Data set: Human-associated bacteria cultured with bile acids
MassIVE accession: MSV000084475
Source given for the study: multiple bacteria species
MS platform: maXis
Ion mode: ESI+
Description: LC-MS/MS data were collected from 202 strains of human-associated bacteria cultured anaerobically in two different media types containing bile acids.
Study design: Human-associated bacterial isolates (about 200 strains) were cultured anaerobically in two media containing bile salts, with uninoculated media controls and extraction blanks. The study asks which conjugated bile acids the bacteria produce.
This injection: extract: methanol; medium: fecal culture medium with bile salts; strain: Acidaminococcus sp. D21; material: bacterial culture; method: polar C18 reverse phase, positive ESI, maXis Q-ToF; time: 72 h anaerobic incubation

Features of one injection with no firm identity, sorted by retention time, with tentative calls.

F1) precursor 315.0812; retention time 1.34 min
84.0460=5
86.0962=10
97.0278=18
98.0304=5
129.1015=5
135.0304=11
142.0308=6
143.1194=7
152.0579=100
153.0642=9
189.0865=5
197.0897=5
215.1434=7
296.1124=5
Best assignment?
Small ions: 86.0962 C5H12N+. Ranked ion formulas (unconfirmed): C12H15N2O8+ (score 0.09, explains 51%). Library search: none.

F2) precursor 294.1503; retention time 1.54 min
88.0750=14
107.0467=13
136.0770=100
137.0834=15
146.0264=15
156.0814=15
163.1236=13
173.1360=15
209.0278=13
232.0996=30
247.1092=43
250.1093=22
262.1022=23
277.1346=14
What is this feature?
Small ions: 163.1236 C10H15N2+, 156.0814 C11H10N+, 136.0770 C8H10NO+, 88.0750 C4H10NO+. No confident formula. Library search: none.

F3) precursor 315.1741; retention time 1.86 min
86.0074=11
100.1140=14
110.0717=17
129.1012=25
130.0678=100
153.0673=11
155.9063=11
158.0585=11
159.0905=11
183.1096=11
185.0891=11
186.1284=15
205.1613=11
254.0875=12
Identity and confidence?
No confident formula. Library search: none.

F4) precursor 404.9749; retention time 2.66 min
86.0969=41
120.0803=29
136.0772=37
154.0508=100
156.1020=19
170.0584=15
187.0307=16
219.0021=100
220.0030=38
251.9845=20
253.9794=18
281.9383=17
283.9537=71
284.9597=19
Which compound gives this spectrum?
Small ions: 154.0508 C7H8NO3+, 120.0803 C8H10N+, 86.0969 C5H12N+. No confident formula. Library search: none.

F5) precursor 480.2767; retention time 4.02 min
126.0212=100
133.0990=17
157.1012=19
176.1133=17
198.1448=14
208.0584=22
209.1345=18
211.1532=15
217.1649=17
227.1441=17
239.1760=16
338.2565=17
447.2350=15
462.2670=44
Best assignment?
Ion formula probably C26H42NO5S+.

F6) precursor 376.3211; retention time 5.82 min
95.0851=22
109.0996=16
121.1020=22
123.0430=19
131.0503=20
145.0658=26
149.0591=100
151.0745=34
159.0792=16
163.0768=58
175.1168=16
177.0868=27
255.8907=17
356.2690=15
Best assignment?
Ion formula C24H42NO2+; adduct and structure open.

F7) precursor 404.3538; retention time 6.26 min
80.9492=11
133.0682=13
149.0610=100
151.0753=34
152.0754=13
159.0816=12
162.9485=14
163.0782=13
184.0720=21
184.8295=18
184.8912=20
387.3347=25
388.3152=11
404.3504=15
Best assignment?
Ion formula probably C26H46NO2+.

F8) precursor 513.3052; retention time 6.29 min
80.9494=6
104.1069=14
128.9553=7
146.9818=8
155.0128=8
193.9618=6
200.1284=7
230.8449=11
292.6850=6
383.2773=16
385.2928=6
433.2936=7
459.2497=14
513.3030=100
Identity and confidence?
Small ions: 104.1069 C5H14NO+. No confident formula. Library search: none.

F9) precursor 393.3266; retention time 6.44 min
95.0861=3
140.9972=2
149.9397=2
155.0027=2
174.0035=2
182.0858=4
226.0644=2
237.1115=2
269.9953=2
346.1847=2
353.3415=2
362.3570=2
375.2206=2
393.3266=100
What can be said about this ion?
Small ions: 95.0861 C7H11+. No confident formula. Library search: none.

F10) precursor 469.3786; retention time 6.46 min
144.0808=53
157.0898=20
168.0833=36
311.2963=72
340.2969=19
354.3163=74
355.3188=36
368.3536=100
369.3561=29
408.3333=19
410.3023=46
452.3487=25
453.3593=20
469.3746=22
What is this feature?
Ion formula probably C30H49N2O2+.

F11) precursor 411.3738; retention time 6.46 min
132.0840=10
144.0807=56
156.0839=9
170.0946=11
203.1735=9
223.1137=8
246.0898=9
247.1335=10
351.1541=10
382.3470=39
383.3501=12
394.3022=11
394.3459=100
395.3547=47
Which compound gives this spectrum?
C28H47N2+; most likely C28H46N2 as [M+H]+. No structure assigned.
Peaks:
395.3547 C28H45N+•
394.3459 C28H44N+ (NH3 lost)
382.3470 C27H44N+ (CH3N lost)
144.0807 C10H10N+

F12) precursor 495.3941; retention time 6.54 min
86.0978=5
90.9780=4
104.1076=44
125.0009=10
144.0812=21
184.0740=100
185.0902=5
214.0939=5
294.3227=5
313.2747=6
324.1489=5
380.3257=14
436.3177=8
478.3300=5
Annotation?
Ion formula probably C25H56N2O5P+.
Peaks:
436.3177 C22H47NO5P+ (C3H9N lost)
184.0740 C5H15NO4P+
144.0812 C10H10N+
125.0009 C2H6O4P+
104.1076 C5H14NO+

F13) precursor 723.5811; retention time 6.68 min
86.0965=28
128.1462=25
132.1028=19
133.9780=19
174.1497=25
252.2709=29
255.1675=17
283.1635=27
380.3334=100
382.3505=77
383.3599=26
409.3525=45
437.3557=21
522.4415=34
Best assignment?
Small ions: 174.1497 C9H20NO2+, 132.1028 C6H14NO2+, 86.0965 C5H12N+. No confident formula. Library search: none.

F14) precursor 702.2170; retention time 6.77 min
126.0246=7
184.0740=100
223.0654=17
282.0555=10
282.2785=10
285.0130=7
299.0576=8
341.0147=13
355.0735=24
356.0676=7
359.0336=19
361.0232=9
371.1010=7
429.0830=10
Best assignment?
Reads as siloxane background ion. This scan alone may not settle the call.

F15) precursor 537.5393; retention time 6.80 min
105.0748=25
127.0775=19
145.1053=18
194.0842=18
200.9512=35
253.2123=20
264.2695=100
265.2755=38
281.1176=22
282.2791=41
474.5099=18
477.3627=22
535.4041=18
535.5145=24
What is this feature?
No confident formula. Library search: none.

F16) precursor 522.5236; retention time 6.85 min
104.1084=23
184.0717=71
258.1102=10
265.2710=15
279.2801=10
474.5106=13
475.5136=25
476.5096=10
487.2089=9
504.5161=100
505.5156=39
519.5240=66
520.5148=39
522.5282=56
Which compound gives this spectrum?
Precursor loses H2O to 504.5161. No confident formula. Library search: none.

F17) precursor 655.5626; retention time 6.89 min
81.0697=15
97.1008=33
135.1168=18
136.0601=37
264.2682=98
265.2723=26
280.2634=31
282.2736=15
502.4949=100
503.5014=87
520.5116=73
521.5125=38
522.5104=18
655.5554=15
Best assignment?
Ion formula probably C38H75N2O6+.
Peaks:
520.5116 C34H66NO2+ (C4H9NO4 lost)
280.2634 C18H34NO+
264.2682 C18H34N+
136.0601 C4H10NO4+
135.1168 C10H15+
97.1008 C7H13+
81.0697 C6H9+

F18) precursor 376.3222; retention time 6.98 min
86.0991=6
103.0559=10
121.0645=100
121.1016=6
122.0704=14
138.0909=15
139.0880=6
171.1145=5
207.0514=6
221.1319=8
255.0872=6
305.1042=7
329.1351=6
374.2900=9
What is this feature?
C24H42NO2+; most likely C24H41NO2 as [M+H]+. No structure assigned.
Peaks:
138.0909 C8H12NO+
121.1016 C9H13+
121.0645 C8H9O+
